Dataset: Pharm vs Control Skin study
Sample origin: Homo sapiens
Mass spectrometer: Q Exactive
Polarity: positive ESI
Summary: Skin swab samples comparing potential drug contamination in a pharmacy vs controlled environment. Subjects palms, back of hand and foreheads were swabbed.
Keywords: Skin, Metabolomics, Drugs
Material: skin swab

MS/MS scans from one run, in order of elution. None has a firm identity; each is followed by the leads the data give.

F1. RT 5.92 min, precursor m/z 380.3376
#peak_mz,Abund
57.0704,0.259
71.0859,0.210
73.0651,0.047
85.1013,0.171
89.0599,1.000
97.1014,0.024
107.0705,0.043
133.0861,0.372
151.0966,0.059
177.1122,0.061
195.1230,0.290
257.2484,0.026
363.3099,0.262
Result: Likely 3,6,9,12-Tetraoxatetracosan-1-ol, CCCCCCCCCCCCOCCOCCOCCOCCO or a close isomer (C20H42O5, [M+NH4]+). Likely class: Organooxygen compounds.
Fragment ions: 57.0704 C4H9+; 71.0859 C5H11+; 73.0651 C4H9O+; 85.1013 C6H13+; 107.0705 C4H11O3+; 151.0966 C6H15O4+; 195.1230 C8H19O5+; 363.3099 C20H43O5+ loss of NH3
Candidates for C20H42O5 [M+NH4]+, with the chance of each: 80% 3,6,9,12-Tetraoxatetracosan-1-ol, CCCCCCCCCCCCOCCOCCOCCOCCO; 5% 2-[2-[2-[2-(5-methylundecoxy)ethoxy]ethoxy]ethoxy]ethanol, CCCCCCC(C)CCCCOCCOCCOCCOCCO; 15% other

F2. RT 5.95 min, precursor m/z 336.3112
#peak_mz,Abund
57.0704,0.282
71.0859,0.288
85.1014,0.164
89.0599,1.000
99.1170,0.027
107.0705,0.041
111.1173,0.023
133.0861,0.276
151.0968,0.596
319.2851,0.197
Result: Likely Triethylene Glycol Monododecyl Ether, CCCCCCCCCCCCOCCOCCOCCO or a close isomer (C18H38O4, [M+NH4]+). Likely class: Organooxygen compounds.
Fragment ions: 57.0704 C4H9+; 71.0859 C5H11+; 85.1014 C6H13+; 107.0705 C4H11O3+; 151.0968 C6H15O4+; 319.2851 C18H39O4+ loss of NH3
Candidates for C18H38O4 [M+NH4]+, with the chance of each: 79% Triethylene Glycol Monododecyl Ether, CCCCCCCCCCCCOCCOCCOCCO; 3% 2-[2-[2-(10-methylundecoxy)ethoxy]ethoxy]ethanol, CC(C)CCCCCCCCCOCCOCCOCCO; 18% other

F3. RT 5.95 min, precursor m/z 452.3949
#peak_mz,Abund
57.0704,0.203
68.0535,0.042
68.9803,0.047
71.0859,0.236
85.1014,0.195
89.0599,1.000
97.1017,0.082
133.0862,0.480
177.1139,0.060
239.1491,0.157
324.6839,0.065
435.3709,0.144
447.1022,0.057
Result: Tentatively CCCCCCCCCCCCCCOCCOCCOCCOCCOCCO or a related isomer (C24H50O6, [M+NH4]+).
Fragment ions: 57.0704 C4H9+; 71.0859 C5H11+; 85.1014 C6H13+; 97.1017 C7H13+; 239.1491 C10H23O6+
Candidates for C24H50O6 [M+NH4]+, with the chance of each: 54% CCCCCCCCCCCCCCOCCOCCOCCOCCOCCO; 46% other

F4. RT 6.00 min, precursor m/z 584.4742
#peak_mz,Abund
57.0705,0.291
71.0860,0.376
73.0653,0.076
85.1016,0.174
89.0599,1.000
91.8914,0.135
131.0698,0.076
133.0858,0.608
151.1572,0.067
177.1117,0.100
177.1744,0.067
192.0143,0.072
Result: Tentatively CCCCCCCCCCCCCCOCCOCCOCCOCCOCCOCCOCCOCCO or a related isomer (C30H62O9, [M+NH4]+).
Fragment ions: 57.0705 C4H9+; 71.0860 C5H11+; 73.0653 C4H9O+; 85.1016 C6H13+; 89.0599 C4H9O2+; 131.0698 C6H11O3+; 133.0858 C6H13O3+; 177.1117 C8H17O4+
Candidates for C30H62O9 [M+NH4]+, with the chance of each: 59% CCCCCCCCCCCCCCOCCOCCOCCOCCOCCOCCOCCOCCO; 41% other

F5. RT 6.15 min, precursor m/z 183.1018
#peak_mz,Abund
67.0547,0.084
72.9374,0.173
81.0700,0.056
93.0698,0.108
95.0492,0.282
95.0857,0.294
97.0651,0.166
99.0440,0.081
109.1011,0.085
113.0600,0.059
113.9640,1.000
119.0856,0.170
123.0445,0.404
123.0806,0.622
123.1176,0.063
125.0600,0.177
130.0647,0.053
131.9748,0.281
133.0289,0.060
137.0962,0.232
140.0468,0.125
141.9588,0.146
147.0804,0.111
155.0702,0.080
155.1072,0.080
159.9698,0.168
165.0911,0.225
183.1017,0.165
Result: Likely formula C10H14O3 ([M+H]+, ion C10H15O3+).
Fragment ions: 67.0547 C5H7+; 81.0700 C6H9+; 93.0698 C7H9+ loss of C3H6O3; 95.0492 C6H7O+ loss of C4H8O2; 95.0857 C7H11+ loss of C3H4O3; 97.0651 C6H9O+ loss of C4H6O2; 99.0440 C5H7O2+ loss of C5H8O; 109.1011 C8H13+ loss of C2H2O3; 113.0600 C6H9O2+ loss of C4H6O; 119.0856 C9H11+ loss of CH2O2 + H2O; 123.0445 C7H7O2+ loss of C3H8O; 123.0806 C8H11O+ loss of C2H4O2; 125.0600 C7H9O2+ loss of C3H6O; 137.0962 C9H13O+ loss of CH2O2; 140.0468 C7H8O3+•; 147.0804 C10H11O+ loss of 2 H2O; 155.0702 C8H11O3+ loss of C2H4; 155.1072 C9H15O2+ loss of CO; 165.0911 C10H13O2+ loss of H2O; 183.1017 C10H15O3+ precursor

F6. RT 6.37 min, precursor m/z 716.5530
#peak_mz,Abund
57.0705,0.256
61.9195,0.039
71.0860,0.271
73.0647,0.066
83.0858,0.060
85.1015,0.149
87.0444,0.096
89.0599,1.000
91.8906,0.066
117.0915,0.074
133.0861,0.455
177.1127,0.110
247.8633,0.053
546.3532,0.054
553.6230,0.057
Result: Tentatively CCCCCCCCCCCCCCOCCOCCOCCOCCOCCOCCOCCOCCOCCOCCOCCO or a related isomer (C36H74O12, [M+NH4]+). Likely class: Organooxygen compounds.
Fragment ions: 57.0705 C4H9+; 71.0860 C5H11+; 73.0647 C4H9O+; 83.0858 C6H11+; 85.1015 C6H13+; 87.0444 C4H7O2+; 89.0599 C4H9O2+; 117.0915 C6H13O2+; 133.0861 C6H13O3+; 177.1127 C8H17O4+
Candidates for C36H74O12 [M+NH4]+, with the chance of each: 57% CCCCCCCCCCCCCCOCCOCCOCCOCCOCCOCCOCCOCCOCCOCCOCCO; 43% other

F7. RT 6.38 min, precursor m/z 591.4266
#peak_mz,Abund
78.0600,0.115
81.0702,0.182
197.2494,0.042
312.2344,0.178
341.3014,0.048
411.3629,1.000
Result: Ion formula probably C35H59O7+. A better scan would help confirm this.
Fragment ions: 81.0702 C6H9+; 411.3629 C29H47O+

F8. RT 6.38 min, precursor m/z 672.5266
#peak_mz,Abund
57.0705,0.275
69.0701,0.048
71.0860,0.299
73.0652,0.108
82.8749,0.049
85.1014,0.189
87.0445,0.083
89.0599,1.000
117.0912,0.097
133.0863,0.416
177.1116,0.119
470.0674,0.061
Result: Tentatively CCCCCCCCCCCCCCOCCOCCOCCOCCOCCOCCOCCOCCOCCOCCO or a related isomer (C34H70O11, [M+NH4]+). Likely class: Organooxygen compounds.
Fragment ions: 57.0705 C4H9+; 69.0701 C5H9+; 71.0860 C5H11+; 73.0652 C4H9O+; 85.1014 C6H13+; 87.0445 C4H7O2+; 89.0599 C4H9O2+; 117.0912 C6H13O2+; 133.0863 C6H13O3+; 177.1116 C8H17O4+
Candidates for C34H70O11 [M+NH4]+, with the chance of each: 60% CCCCCCCCCCCCCCOCCOCCOCCOCCOCCOCCOCCOCCOCCOCCO; 40% other

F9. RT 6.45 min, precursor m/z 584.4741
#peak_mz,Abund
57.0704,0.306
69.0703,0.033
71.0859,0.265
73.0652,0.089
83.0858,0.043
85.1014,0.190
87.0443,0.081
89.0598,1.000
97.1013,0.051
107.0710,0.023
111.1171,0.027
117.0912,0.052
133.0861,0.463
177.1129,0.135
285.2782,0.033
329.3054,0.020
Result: Tentatively CCCCCCCCCCCCCCOCCOCCOCCOCCOCCOCCOCCOCCO or a related isomer (C30H62O9, [M+NH4]+).
Fragment ions: 57.0704 C4H9+; 71.0859 C5H11+; 73.0652 C4H9O+; 83.0858 C6H11+; 85.1014 C6H13+; 87.0443 C4H7O2+; 89.0598 C4H9O2+; 97.1013 C7H13+; 117.0912 C6H13O2+; 133.0861 C6H13O3+; 177.1129 C8H17O4+
Candidates for C30H62O9 [M+NH4]+, with the chance of each: 61% CCCCCCCCCCCCCCOCCOCCOCCOCCOCCOCCOCCOCCO; 39% other

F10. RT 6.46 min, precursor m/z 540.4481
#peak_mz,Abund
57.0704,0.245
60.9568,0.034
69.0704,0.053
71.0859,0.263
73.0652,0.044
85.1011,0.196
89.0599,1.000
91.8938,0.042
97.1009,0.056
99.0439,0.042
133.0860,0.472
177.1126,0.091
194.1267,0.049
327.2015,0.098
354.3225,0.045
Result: Tentatively CCCCCCCCCCCCCCOCCOCCOCCOCCOCCOCCOCCO or a related isomer (C28H58O8, [M+NH4]+).
Fragment ions: 57.0704 C4H9+; 69.0704 C5H9+; 71.0859 C5H11+; 73.0652 C4H9O+; 85.1011 C6H13+; 97.1009 C7H13+; 99.0439 C5H7O2+; 327.2015 C14H31O8+
Candidates for C28H58O8 [M+NH4]+, with the chance of each: 41% CCCCCCCCCCCCCCOCCOCCOCCOCCOCCOCCOCCO; 59% other

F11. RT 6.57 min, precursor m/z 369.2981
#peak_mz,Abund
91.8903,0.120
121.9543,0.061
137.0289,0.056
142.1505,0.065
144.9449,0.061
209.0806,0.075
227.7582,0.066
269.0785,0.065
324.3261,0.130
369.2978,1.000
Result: Composition C20H42NaO4+; not identified further. Another ion of the same compound would help confirm this.

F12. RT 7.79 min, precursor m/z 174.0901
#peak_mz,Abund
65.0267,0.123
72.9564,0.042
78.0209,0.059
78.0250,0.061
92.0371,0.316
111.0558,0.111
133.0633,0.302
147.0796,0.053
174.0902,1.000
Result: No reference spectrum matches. No formula scored well. Mass differences fit HCN to 147.0796.

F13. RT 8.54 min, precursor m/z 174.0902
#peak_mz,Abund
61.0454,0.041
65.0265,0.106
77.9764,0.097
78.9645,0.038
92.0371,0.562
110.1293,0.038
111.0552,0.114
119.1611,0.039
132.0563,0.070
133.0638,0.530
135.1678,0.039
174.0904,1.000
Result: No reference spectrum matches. No formula scored well. By mass alone: 132.0563 C7H6N3+.

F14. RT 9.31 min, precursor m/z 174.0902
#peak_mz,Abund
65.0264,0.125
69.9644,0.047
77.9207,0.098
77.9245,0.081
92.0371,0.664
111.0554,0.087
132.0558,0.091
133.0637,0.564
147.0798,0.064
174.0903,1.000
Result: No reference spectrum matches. No formula scored well. By mass alone: 132.0558 C7H6N3+.

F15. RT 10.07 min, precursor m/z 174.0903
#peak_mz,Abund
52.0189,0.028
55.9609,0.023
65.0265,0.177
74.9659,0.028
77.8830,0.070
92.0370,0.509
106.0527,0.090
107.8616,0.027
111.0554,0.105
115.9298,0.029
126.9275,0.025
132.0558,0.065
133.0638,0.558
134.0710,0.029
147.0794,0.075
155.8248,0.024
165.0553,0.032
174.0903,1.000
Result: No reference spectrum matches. No formula scored well. Mass differences fit HCN to 147.0794. By mass alone: 134.0710 C7H8N3+, 132.0558 C7H6N3+.

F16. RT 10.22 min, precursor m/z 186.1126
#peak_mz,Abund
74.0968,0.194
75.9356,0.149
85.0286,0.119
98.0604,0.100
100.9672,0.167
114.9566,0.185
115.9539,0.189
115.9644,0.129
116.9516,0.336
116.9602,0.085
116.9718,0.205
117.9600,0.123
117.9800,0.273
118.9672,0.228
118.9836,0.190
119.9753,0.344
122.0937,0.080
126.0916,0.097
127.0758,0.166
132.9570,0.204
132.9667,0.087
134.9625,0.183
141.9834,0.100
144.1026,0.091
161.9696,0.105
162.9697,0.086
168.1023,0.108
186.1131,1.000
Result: Composition C9H16NO3+; not identified further. A better scan would help confirm this.

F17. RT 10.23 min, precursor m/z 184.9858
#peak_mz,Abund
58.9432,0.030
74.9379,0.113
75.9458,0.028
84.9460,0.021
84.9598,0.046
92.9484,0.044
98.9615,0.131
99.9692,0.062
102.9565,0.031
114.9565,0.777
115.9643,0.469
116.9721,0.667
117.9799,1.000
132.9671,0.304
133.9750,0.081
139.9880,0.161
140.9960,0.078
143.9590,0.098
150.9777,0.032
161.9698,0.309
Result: Reads as inorganic or metal-containing ion.

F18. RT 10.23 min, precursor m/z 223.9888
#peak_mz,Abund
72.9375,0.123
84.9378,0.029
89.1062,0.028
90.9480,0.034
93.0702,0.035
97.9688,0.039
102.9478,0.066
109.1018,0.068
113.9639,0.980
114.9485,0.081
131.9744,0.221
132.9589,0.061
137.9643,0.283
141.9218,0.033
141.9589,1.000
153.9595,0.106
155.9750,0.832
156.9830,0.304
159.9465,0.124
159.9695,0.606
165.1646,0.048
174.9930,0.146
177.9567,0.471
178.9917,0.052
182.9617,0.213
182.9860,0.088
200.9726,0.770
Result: Reads as inorganic or metal-containing ion.

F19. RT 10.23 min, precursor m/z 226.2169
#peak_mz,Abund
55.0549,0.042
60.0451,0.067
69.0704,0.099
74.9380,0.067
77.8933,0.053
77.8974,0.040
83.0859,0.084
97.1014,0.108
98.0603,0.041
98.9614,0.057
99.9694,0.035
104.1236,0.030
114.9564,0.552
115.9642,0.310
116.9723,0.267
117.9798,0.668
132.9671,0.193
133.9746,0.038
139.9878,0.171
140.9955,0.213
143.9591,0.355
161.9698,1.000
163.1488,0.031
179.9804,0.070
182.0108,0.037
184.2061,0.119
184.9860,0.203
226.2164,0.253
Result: Ion formula probably C14H28NO+. The call may need more than this one scan. Much of the strong signal is not assigned to this ion.
